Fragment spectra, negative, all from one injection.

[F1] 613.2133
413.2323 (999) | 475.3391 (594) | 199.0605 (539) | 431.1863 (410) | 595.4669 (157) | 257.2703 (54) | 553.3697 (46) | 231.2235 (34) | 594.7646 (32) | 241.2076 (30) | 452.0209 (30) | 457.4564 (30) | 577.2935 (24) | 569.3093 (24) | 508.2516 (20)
Assigned ions: 431.1863 C27H27O5-, 413.2323 C25H33O5-, 199.0605 C9H11O5-. Ion formula probably C28H37O15-. Confidence 0.58. The spectrum may be mixed. RT = 46.6 min Energy setting: 35.

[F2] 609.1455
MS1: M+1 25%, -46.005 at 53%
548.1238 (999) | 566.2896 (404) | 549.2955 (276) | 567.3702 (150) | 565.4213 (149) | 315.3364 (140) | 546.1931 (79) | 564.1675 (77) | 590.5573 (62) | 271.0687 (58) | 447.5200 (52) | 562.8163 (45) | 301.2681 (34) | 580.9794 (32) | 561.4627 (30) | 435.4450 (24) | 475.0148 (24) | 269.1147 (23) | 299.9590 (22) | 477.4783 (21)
Ion formula probably C27H29O16-. Some main peaks are unassigned, so the spectrum may be mixed. RT = 46.9 min Energy setting: 35.

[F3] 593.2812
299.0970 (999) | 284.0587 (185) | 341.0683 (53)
Formula candidates: C31H47O7P2- (score 0.26, explains 88%). The spectrum may be mixed. RT = 47.0 min Energy setting: 35.

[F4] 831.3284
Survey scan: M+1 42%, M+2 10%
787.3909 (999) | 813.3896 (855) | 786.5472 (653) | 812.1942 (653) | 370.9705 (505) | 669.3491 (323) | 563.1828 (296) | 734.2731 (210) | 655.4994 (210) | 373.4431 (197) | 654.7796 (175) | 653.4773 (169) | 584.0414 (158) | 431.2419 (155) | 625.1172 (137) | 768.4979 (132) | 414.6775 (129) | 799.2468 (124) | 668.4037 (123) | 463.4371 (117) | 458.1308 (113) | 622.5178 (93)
Fragments: 669.3491 C34H53O13-, 563.1828 C20H35O18-. Ion formula probably C38H55O20-. Some main peaks are unassigned, so the spectrum may be mixed. RT = 47.2 min Energy setting: 35.

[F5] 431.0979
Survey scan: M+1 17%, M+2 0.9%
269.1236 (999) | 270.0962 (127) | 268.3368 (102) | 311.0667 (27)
Ion formula probably C21H19O10-. This scan alone may not settle the call. Some main peaks are unassigned, so the spectrum may be mixed. RT = 47.3 min Energy setting: 35.

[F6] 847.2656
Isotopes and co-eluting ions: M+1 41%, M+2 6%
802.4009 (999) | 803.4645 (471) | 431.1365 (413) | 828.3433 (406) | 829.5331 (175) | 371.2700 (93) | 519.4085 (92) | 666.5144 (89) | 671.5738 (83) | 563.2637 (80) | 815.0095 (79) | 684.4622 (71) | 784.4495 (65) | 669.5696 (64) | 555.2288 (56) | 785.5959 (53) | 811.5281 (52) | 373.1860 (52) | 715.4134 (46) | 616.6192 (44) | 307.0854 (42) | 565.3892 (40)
Fragments: 563.2637 C33H39O8-, 431.1365 C22H23O9-, 373.1860 C18H29O8-. Ion formula probably C40H47O20-. Some main peaks are unassigned, so the spectrum may be mixed. RT = 47.3 min Energy setting: 35.

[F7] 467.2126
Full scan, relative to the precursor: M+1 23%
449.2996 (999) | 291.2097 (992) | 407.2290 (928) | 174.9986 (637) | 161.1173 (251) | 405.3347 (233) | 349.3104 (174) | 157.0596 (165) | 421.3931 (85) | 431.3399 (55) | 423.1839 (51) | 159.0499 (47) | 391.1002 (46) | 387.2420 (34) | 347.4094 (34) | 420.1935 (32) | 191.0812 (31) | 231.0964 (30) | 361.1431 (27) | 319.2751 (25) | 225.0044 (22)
Ion formula probably C20H35O12-. This scan alone may not settle the call. Some main peaks are unassigned, so the spectrum may be mixed. RT = 47.8 min Energy setting: 35.

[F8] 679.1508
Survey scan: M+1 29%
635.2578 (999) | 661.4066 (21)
Ion formula probably C30H31O18-. This scan alone may not settle the call. Some main peaks are unassigned, so the spectrum may be mixed. RT = 48.3 min Energy setting: 35.

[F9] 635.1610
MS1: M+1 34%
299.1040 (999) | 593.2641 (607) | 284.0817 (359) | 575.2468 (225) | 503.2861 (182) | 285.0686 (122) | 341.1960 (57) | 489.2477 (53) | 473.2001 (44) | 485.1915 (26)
Ion formula probably C29H31O16-. This scan alone may not settle the call. Some main peaks are unassigned, so the spectrum may be mixed. RT = 48.4 min Energy setting: 35.

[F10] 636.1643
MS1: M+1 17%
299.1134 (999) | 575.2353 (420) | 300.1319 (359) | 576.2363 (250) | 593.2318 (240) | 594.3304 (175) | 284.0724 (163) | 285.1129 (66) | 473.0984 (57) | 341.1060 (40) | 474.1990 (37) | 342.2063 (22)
Ion formula probably C29H31O16-. The selected precursor is its M+1 isotope peak. RT = 49.1 min Energy setting: 35.

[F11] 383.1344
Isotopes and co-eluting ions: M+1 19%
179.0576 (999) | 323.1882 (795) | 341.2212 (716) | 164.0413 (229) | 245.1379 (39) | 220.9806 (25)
Ion formula probably C18H23O9-. This scan alone may not settle the call. Some main peaks are unassigned, so the spectrum may be mixed. RT = 49.1 min Energy setting: 35.

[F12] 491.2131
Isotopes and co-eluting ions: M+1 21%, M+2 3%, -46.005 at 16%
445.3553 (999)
Ion formula probably C22H35O12-. Some main peaks are unassigned, so the spectrum may be mixed. RT = 49.2 min Energy setting: 35.

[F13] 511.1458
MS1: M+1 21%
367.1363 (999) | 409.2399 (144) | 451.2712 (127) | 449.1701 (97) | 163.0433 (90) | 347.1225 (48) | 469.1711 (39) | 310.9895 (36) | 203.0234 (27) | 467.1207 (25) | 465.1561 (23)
Ion formula probably C23H27O13-. This scan alone may not settle the call. RT = 49.2 min Energy setting: 35.

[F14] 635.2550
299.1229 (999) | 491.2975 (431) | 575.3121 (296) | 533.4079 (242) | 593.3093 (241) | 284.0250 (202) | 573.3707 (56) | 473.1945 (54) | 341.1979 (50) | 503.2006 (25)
Formula candidates: C36H38F3N2O3S- (score 0.33, explains 62%). The spectrum may be mixed. RT = 49.4 min Energy setting: 35.

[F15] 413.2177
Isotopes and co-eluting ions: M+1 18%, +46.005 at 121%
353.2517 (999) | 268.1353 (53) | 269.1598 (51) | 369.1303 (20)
Ion formula probably C21H33O8-. Some main peaks are unassigned, so the spectrum may be mixed. RT = 49.4 min Energy setting: 35.

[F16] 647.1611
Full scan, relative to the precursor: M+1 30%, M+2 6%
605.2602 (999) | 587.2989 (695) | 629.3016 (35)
The ion is C30H31O16-. This scan alone may not settle the call. Some main peaks are unassigned, so the spectrum may be mixed. RT = 49.8 min Energy setting: 35.

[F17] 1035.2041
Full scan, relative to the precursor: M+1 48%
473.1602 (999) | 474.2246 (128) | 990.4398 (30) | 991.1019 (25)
Ion formula probably C48H43O26-. Confidence 0.72. RT = 49.9 min Energy setting: 35.

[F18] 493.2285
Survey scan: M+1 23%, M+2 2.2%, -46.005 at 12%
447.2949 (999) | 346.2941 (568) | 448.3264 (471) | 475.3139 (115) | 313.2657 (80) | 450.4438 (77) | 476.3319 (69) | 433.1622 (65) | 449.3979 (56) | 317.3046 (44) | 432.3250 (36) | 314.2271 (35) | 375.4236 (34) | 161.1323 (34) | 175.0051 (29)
Ion formula probably C22H37O12-. This scan alone may not settle the call. Some main peaks are unassigned, so the spectrum may be mixed. RT = 50.3 min Energy setting: 35.

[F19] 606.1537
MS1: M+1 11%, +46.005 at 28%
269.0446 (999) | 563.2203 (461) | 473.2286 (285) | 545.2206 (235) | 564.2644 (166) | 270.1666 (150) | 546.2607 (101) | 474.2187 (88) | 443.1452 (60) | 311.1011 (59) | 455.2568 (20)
Ion formula probably C28H29O15-. The selected precursor is its M+1 isotope peak. RT = 50.4 min Energy setting: 35.

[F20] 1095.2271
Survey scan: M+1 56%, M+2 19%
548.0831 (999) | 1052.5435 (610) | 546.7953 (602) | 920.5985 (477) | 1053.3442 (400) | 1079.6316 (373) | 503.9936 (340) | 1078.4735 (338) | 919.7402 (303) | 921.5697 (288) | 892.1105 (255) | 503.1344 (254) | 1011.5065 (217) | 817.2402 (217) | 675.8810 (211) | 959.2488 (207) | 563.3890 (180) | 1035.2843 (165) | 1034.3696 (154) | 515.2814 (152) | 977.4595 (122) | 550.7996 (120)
Ion formula probably C50H47O28-. This ion alone may not settle the call. Some main peaks are unassigned, so the spectrum may be mixed. RT = 51.0 min Energy setting: 35.

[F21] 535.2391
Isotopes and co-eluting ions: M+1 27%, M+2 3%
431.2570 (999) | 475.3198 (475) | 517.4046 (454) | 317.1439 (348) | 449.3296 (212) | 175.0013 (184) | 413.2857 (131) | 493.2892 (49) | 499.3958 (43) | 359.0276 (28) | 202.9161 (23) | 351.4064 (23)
Ion formula probably C24H39O13-. This scan alone may not settle the call. Some main peaks are unassigned, so the spectrum may be mixed. RT = 51.9 min Energy setting: 35.

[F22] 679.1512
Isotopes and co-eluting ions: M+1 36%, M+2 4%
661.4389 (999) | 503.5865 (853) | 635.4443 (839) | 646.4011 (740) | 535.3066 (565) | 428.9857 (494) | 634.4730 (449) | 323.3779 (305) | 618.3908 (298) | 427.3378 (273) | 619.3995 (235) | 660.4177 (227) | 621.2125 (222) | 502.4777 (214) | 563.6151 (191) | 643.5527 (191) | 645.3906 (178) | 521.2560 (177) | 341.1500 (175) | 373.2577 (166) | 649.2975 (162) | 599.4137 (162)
Ion formula probably C30H31O18-. Some main peaks are unassigned, so the spectrum may be mixed. RT = 52.0 min Energy setting: 35.

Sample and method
Listed for the study as a whole: Petroselinum crispum, blank sample
Acquired on: LTQ-FT (Thermo Fisher Scientific)
Run details: organism: Petroselinum crispum; tissue: shoot; treatment: cultivation shelf grown
Study: LC-MS analysis of parsley
Accession: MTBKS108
